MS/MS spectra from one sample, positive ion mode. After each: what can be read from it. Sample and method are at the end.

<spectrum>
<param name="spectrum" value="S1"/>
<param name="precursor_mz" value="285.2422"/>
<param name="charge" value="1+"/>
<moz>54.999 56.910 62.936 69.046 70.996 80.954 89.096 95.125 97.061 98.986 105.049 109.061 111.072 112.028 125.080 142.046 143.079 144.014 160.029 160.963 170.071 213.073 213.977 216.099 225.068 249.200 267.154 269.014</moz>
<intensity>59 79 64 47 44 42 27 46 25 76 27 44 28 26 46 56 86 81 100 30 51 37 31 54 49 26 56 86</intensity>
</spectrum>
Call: Unassigned. tR 206 s.

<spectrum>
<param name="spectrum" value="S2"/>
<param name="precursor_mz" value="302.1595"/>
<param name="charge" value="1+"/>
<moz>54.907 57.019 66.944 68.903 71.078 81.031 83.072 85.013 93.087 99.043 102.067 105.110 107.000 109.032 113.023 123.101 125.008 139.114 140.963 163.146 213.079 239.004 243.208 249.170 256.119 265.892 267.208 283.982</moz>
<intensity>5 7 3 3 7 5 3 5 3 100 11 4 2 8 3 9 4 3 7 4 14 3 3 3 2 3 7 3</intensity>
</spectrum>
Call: Ion C14H24NO6+, likely [M+NH4]+ of C14H20O6; structure open. This scan alone may not settle the call. tR 206 s.
Peak assignments: m/z 99.043 C5H7O2+; m/z 125.008 C2H5O6+

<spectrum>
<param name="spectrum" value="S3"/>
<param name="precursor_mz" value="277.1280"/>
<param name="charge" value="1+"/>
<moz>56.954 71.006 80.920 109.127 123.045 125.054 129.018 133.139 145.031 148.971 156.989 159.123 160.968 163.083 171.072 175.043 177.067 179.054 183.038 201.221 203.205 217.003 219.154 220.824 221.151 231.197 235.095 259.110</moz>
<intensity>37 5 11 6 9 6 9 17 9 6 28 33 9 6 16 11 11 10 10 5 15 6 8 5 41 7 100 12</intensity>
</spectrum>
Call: Not annotated. tR 206 s.

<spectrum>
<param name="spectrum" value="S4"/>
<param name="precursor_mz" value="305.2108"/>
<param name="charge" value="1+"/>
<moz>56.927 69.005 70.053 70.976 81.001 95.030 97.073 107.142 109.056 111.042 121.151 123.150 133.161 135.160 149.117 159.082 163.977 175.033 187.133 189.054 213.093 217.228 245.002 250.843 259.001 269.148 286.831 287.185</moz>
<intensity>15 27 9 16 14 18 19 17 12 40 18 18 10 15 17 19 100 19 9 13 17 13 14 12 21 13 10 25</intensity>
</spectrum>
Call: No annotation. tR 207 s.

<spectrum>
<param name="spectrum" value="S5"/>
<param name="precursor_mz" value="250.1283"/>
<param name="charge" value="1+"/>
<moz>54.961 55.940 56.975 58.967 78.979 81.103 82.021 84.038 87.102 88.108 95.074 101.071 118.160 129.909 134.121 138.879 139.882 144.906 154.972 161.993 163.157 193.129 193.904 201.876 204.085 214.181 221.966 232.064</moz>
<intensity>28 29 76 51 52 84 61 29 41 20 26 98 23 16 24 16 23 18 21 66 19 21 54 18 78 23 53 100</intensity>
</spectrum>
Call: Mass differences fit C2H6O to 204.085. tR 208 s.

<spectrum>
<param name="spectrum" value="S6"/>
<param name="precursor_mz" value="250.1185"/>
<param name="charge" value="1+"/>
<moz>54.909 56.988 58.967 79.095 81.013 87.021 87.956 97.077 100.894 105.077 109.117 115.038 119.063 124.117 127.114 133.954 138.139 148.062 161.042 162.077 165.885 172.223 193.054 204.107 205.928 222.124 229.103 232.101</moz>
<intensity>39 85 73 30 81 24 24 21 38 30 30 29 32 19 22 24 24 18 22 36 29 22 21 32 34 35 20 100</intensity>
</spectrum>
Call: Mass differences fit CO to 222.124. tR 210 s.

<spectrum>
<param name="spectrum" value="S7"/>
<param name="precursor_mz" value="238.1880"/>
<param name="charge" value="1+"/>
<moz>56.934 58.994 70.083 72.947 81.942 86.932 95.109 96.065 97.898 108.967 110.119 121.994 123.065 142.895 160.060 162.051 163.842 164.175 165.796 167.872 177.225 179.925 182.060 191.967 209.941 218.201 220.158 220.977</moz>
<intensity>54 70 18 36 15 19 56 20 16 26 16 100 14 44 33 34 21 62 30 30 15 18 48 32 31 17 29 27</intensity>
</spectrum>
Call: Not annotated. tR 216 s.

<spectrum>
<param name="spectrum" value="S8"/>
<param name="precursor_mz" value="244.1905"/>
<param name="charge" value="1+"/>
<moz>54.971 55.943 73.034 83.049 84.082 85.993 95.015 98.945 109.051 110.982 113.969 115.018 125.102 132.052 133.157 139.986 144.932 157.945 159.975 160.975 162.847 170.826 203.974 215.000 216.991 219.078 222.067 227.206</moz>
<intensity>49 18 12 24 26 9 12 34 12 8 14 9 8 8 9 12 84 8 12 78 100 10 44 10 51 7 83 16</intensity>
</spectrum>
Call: Best ion formula, uncertain: C13H26NO3+. Much of the strong signal is not assigned to this ion. tR 218 s.

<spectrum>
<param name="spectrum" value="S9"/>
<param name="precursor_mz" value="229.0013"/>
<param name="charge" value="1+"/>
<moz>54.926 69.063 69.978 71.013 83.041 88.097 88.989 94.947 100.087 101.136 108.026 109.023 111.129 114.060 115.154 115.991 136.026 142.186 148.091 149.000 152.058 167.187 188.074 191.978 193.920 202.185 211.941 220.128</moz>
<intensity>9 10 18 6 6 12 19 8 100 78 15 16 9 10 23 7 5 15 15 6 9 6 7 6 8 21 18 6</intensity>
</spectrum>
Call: Unassigned. tR 218 s.

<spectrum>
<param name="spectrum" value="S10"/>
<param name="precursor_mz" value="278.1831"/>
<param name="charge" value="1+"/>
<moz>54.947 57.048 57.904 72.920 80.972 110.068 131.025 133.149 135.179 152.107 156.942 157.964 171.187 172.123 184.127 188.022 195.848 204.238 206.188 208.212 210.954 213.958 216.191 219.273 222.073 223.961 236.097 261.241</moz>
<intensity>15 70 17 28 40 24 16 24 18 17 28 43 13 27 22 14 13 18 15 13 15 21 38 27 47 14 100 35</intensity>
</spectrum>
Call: No annotation. tR 220 s.

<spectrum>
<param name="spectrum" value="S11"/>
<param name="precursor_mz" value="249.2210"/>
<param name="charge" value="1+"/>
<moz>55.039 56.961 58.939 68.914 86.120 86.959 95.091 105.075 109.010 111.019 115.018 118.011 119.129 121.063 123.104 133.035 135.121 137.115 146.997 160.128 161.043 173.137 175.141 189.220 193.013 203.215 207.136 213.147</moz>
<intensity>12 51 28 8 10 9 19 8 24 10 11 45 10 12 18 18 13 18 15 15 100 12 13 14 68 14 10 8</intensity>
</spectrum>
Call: Mass differences fit CH2O2 to 203.215. tR 221 s.

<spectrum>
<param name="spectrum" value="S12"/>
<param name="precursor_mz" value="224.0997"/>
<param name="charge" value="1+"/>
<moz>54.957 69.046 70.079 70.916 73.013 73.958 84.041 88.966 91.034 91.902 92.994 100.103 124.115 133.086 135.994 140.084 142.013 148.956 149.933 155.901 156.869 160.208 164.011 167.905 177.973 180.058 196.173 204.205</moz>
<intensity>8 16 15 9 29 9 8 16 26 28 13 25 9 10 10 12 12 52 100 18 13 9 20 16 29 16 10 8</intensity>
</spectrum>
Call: Unassigned. tR 221 s.

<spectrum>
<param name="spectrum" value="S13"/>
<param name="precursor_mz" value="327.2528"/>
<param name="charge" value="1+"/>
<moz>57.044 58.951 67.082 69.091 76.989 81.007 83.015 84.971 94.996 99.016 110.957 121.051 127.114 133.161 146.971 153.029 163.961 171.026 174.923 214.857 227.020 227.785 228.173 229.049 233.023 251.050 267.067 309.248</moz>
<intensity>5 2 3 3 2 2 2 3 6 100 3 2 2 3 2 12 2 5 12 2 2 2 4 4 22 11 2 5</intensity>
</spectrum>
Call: Unknown. tR 221 s.

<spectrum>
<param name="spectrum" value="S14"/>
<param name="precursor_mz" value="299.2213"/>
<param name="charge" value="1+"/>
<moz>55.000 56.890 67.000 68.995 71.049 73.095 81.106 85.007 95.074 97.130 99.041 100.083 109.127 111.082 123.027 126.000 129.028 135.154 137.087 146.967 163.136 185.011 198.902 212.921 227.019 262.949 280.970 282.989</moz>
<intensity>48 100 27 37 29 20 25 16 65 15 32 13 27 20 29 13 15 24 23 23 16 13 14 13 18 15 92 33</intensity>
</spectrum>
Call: No annotation. tR 221 s.

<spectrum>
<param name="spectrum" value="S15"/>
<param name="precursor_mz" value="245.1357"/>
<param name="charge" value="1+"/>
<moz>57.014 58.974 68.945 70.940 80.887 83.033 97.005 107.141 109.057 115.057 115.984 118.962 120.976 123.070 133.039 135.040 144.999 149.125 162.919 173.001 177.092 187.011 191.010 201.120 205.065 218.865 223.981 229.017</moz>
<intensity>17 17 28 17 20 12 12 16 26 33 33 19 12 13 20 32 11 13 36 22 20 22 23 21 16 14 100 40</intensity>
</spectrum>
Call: No annotation. tR 222 s.

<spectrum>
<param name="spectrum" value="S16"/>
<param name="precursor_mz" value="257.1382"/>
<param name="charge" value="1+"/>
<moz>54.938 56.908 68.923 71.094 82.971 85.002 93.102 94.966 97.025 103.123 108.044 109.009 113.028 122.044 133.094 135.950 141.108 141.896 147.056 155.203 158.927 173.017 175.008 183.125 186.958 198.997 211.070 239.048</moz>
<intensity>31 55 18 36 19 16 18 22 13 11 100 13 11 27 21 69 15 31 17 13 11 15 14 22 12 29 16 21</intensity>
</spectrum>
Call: Unassigned. tR 223 s.

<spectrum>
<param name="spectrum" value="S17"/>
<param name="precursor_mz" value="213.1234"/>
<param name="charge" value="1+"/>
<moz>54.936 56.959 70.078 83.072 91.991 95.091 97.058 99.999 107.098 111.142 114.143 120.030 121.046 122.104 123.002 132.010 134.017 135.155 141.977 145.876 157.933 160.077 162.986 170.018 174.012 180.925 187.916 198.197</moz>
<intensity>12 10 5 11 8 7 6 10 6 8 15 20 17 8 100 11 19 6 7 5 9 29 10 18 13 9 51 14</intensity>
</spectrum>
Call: Best ion formula, uncertain: C10H17N2O3+. Much of the strong signal is not assigned to this ion. tR 225 s.

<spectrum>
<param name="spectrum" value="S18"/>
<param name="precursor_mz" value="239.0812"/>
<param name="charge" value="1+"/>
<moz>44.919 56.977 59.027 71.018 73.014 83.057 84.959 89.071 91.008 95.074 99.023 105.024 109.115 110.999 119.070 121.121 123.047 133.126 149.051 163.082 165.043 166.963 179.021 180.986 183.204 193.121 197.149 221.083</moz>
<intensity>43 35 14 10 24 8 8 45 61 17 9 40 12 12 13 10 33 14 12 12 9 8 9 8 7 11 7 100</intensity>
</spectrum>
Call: Unknown. tR 225 s.

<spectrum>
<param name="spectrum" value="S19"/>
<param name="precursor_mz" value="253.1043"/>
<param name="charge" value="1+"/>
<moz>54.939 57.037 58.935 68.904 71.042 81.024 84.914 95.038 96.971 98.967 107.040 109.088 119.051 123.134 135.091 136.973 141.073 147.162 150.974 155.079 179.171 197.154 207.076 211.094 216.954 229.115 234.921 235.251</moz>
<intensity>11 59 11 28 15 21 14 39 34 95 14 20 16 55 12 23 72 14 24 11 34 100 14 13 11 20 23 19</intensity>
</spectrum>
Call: Mass differences fit C2H2O to 211.094. tR 225 s.

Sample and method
Sample origin: Homo sapiens
Mass spectrometer: Orbitrap Eclipse
Method: MS/MS in quadrupole linear ion trap
Material: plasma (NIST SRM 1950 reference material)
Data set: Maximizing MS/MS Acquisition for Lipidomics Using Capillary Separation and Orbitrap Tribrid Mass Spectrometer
